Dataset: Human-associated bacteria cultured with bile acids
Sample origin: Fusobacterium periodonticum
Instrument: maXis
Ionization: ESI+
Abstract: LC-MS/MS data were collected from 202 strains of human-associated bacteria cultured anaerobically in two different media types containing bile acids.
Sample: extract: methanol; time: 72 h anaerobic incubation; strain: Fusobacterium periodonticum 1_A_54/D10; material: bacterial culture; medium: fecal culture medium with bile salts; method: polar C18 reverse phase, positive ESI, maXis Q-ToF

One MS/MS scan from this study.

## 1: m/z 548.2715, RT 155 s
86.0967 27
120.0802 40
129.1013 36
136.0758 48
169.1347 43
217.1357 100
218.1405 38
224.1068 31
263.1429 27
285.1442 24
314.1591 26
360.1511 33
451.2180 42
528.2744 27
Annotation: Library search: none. No formula scored well. By mass alone: 169.1347 C9H17N2O+, 86.0967 C5H12N+.
